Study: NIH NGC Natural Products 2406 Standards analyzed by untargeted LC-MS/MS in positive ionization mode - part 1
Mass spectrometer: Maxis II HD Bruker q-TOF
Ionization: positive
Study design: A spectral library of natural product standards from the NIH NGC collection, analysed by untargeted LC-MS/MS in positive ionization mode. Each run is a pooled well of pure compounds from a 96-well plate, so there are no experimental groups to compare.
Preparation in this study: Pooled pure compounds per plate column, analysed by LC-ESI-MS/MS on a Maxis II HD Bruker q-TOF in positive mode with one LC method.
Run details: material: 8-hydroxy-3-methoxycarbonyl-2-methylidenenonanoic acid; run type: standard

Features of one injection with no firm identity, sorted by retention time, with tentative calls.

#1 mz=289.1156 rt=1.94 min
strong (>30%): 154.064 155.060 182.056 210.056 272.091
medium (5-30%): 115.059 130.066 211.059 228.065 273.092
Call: [M+H]+ of C15H16N2O4; best candidate, uncertain: Penipyridone D, NC(=O)c1cn(CCO)c(C(O)c2ccccc2)cc1=O.
Annotated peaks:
- m/z 272.091 C15H14NO4+
- m/z 228.065 C13H10NO3+
- m/z 210.056 C13H8NO2+
- m/z 155.060 C10H7N2+
- m/z 154.064 C11H8N+
- m/z 130.066 C9H8N+
Ranked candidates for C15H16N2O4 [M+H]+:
- Penipyridone D, NC(=O)c1cn(CCO)c(C(O)c2ccccc2)cc1=O, p=0.64
- NC(=O)c1cnc(C(O)c2ccccc2)cc1OCCO, p=0.05
- not listed, p=0.31

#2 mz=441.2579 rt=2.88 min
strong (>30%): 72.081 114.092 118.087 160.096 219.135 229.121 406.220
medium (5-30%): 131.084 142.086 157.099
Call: Ion formula probably C22H37N2O7+.
Annotated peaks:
- m/z 406.220 C22H32NO6+
- m/z 219.135 C9H19N2O4+
- m/z 160.096 C7H14NO3+
- m/z 142.086 C7H12NO2+
- m/z 131.084 C10H11+
- m/z 118.087 C5H12NO2+
- m/z 114.092 C6H12NO+
- m/z 72.081 C4H10N+

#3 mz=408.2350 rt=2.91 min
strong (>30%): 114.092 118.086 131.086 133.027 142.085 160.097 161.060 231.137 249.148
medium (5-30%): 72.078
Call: [M+H]+ of C22H33NO6; best candidate, uncertain: Berkedrimane B, CC(=O)NC(C(=O)OC1CCC(C)(C)C2CC=C3C(=O)OCC3(O)C12C)C(C)C.
Annotated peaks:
- m/z 249.148 C15H21O3+
- m/z 231.137 C15H19O2+
- m/z 161.060 C10H9O2+
- m/z 160.097 C7H14NO3+
- m/z 142.085 C7H12NO2+
- m/z 133.027 C8H5O2+
- m/z 131.086 C10H11+
- m/z 118.086 C5H12NO2+
- m/z 114.092 C6H12NO+
Ranked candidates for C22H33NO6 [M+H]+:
- Berkedrimane B, CC(=O)NC(C(=O)OC1CCC(C)(C)C2CC=C3C(=O)OCC3(O)C12C)C(C)C, p=0.55
- Minioluteumide D, CC(=O)NC(C(=O)OC1CCC(C)(C)C2CC(O)C3=C(COC3=O)C12C)C(C)C, p=0.06
- Minioluteumide E, CC(=O)NC(C(=O)OC1CC2C(C)(C)CCC(O)C2(C)C2=C1C(=O)OC2)C(C)C, p=0.04
- not listed, p=0.35

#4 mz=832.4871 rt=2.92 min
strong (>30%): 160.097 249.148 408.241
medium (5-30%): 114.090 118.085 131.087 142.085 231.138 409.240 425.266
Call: Tentatively Berkedrimane B, CC(=O)NC(C(=O)OC1CCC(C)(C)C2CC=C3C(=O)OCC3(O)C12C)C(C)C or a related isomer (C22H33NO6, [2M+NH4]+). This ion alone may not settle the call.
Annotated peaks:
- m/z 249.148 C15H21O3+
- m/z 231.138 C15H19O2+
- m/z 160.097 C7H14NO3+
- m/z 142.085 C7H12NO2+
- m/z 131.087 C10H11+
- m/z 118.085 C5H12NO2+
- m/z 114.090 C6H12NO+

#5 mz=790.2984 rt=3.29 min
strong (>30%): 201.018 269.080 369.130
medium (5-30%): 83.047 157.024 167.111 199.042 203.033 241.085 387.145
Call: Likely formula C42H44O14 ([M+NH4]+, ion C42H48NO14+).
Annotated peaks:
- m/z 387.145 C21H23O7+
- m/z 269.080 C16H13O4+
- m/z 241.085 C15H13O3+
- m/z 203.033 C11H7O4+

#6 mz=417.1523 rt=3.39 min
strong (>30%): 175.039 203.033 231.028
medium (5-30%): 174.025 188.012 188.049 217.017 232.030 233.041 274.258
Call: [M+H]+ of C22H24O8; probably CC=C(C)C(=O)OC(COc1c2occc2c(OC)c2ccc(=O)oc12)C(C)(C)O or a near isomer. Likely class: Coumarins and derivatives.
Annotated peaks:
- m/z 231.028 C12H7O5+
- m/z 203.033 C11H7O4+
- m/z 175.039 C10H7O3+
Ranked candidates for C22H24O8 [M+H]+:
- 7H-Furo[3,2-g][1]benzopyran, 2-butenoic acid deriv., CC=C(C)C(=O)OC(COc1c2ccoc2c(OC)c2oc(=O)ccc12)C(C)(C)O, p=0.29
- CC=C(C)C(=O)OC(COc1c2occc2c(OC)c2ccc(=O)oc12)C(C)(C)O, p=0.14
- not listed, p=0.57

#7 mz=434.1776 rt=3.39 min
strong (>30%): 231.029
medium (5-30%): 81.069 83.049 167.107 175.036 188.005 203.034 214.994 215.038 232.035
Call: [M+NH4]+ of C22H24O8; probably CC=C(C)C(=O)OC(COc1c2occc2c(OC)c2ccc(=O)oc12)C(C)(C)O or a near isomer. Likely class: Coumarins and derivatives.
Annotated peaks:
- m/z 231.029 C12H7O5+
- m/z 203.034 C11H7O4+
- m/z 167.107 C10H15O2+
- m/z 83.049 C5H7O+
- m/z 81.069 C6H9+
Ranked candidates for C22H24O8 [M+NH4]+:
- 7H-Furo[3,2-g][1]benzopyran, 2-butenoic acid deriv., CC=C(C)C(=O)OC(COc1c2ccoc2c(OC)c2oc(=O)ccc12)C(C)(C)O, p=0.30
- CC=C(C)C(=O)OC(COc1c2occc2c(OC)c2ccc(=O)oc12)C(C)(C)O, p=0.22
- not listed, p=0.48
